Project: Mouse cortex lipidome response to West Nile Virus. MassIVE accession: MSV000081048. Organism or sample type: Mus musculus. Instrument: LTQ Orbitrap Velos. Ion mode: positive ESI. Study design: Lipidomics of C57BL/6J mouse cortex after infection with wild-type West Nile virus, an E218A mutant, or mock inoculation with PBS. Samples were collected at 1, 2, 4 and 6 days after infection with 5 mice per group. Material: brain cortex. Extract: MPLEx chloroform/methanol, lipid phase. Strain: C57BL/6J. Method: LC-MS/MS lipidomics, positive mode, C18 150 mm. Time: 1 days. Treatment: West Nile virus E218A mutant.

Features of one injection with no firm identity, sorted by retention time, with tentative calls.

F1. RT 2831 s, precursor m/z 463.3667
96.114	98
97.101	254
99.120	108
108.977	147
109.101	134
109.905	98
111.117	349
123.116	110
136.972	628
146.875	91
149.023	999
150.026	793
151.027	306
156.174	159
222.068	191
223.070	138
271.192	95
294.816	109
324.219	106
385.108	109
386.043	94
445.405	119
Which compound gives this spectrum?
Low-mass fragments fit 156.174 C10H22N+, 123.116 C9H15+, 111.117 C8H15+, 109.101 C8H13+, 97.101 C7H13+.

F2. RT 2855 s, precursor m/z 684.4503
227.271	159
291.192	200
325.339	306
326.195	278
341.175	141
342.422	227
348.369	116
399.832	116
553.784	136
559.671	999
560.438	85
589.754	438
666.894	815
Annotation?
Reads as siloxane background ion. This scan alone may not settle the call.

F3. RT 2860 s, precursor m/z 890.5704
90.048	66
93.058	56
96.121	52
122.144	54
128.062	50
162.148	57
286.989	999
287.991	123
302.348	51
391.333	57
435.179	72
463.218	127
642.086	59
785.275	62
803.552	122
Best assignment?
Ion formula probably C46H85NO13P+. This ion alone may not settle the call.
Assigned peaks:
- 162.148 = C8H20NO2+
- 391.333 = C22H48O3P+
- 435.179 = C26H27O6+

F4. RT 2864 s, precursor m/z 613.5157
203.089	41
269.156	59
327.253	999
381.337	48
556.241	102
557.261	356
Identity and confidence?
Ion formula probably C40H69O4+.
Assigned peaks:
- 327.253 = C19H35O4+

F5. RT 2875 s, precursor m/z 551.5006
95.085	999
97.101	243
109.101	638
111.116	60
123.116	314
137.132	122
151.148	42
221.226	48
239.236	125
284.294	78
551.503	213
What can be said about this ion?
The ion is C35H67O4+. Likely class: Glycerolipids.
Assigned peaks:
- 95.085 = C7H11+
- 97.101 = C7H13+
- 109.101 = C8H13+
- 111.116 = C8H15+
- 123.116 = C9H15+
- 137.132 = C10H17+
- 151.148 = C11H19+
- 221.226 = C16H29+
- 239.236 = C16H31O+
- 551.503 = C35H67O4+ (precursor)

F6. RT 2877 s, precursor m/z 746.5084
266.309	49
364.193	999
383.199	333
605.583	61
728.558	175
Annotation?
A weak lead: PE 38:6, C43H74NO8P, [M+H-H2O]+. This scan alone may not settle the call.
Assigned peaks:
- 383.199 = C27H27O2+

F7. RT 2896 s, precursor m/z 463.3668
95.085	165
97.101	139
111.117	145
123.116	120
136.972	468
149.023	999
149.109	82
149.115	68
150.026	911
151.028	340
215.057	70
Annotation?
Low-mass fragments fit 123.116 C9H15+, 111.117 C8H15+, 97.101 C7H13+, 95.085 C7H11+.

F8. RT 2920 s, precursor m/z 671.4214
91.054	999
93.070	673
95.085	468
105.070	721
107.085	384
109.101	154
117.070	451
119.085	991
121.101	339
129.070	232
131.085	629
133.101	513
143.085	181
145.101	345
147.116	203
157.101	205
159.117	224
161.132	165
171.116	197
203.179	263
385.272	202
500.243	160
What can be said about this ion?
Candidate ion formulas, none certain: C50H55O+, score 0.09. Low-mass fragments fit 171.116 C13H15+, 161.132 C12H17+, 159.117 C12H15+, 157.101 C12H13+, 147.116 C11H15+, 145.101 C11H13+, 143.085 C11H11+, 133.101 C10H13+, 131.085 C10H11+, 129.070 C10H9+, 121.101 C9H13+, 119.085 C9H11+, 117.070 C9H9+, 109.101 C8H13+, 107.085 C8H11+, 105.070 C8H9+, 95.085 C7H11+, 93.070 C7H9+, 91.054 C7H7+.

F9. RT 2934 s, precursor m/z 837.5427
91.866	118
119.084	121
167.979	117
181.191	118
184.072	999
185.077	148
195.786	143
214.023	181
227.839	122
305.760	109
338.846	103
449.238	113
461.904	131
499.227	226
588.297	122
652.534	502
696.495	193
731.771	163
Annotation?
Ion formula probably C46H79NO10P+. The selected precursor is its M+1 isotope peak.

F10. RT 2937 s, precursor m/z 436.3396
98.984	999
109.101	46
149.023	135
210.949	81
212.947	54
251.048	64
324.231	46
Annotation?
Ion formula probably C26H46NO4+. Some main peaks are unassigned, so the spectrum may be mixed.

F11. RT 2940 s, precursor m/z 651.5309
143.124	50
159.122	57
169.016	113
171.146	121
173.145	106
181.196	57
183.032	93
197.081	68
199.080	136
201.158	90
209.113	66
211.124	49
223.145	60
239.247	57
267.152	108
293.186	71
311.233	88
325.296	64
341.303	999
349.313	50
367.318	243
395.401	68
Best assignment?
C43H71O4+; most likely C43H72O5 as [M+H-H2O]+. No structure assigned. Likely class: Glycerolipids. This scan alone may not settle the call.
Assigned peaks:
- 197.081 = C10H13O4+
- 341.303 = C21H41O3+
- 367.318 = C23H43O3+

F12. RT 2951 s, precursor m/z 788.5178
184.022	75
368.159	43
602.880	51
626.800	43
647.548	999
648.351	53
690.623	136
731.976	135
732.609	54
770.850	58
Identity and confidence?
Ion formula probably C45H75NO8P+.

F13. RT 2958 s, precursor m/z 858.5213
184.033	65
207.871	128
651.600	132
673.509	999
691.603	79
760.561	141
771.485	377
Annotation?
A weak lead: PS 40:6, C46H78NO10P, [M+Na]+. This ion alone may not settle the call.

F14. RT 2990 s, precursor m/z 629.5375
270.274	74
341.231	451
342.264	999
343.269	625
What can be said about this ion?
Ion formula probably C41H71O4+. The selected precursor is its M+2 isotope peak.

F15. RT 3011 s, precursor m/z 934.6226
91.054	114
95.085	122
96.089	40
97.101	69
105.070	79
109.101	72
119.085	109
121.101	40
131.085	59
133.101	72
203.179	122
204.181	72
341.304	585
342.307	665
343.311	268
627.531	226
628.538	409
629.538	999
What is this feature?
Low-mass fragments fit 133.101 C10H13+, 131.085 C10H11+, 119.085 C9H11+, 109.101 C8H13+, 105.070 C8H9+, 97.101 C7H13+, 95.085 C7H11+, 91.054 C7H7+.

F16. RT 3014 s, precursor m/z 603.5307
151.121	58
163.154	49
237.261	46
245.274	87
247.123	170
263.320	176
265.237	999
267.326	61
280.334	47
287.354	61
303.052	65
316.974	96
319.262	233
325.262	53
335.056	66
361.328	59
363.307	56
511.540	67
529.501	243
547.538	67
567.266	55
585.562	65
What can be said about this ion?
The ion is C39H71O4+. This scan alone may not settle the call.

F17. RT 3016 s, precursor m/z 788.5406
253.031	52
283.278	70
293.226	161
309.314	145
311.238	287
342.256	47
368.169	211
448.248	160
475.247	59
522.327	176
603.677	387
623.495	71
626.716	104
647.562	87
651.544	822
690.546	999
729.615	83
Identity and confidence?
Ion formula probably C42H79NO10P+.

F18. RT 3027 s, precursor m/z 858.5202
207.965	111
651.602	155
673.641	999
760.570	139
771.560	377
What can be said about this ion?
The ion is C46H78NNaO10P+. This scan alone may not settle the call. Some main peaks are unassigned, so the spectrum may be mixed.

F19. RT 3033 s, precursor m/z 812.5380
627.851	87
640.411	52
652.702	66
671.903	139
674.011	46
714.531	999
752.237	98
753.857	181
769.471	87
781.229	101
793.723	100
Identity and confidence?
C44H79NO10P+; most likely C44H78NO10P as [M+H]+. No structure assigned. Likely class: Glycerophospholipids. This scan alone may not settle the call.
Assigned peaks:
- 714.531 = C43H72NO7+

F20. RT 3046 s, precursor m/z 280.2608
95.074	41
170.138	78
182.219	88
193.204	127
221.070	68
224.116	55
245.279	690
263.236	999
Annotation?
The ion is C18H34NO+. This scan alone may not settle the call.
Assigned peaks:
- 263.236 = C18H31O+

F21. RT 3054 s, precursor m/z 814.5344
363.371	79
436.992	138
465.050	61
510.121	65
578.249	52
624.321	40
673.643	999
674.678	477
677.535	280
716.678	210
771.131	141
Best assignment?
The ion is C47H77NO8P+. This scan alone may not settle the call. Some main peaks are unassigned, so the spectrum may be mixed.

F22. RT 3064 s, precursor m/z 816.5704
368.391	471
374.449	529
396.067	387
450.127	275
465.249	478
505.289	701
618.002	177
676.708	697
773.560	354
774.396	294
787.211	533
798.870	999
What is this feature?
Ion formula probably C44H83NO10P+. This scan alone may not settle the call.
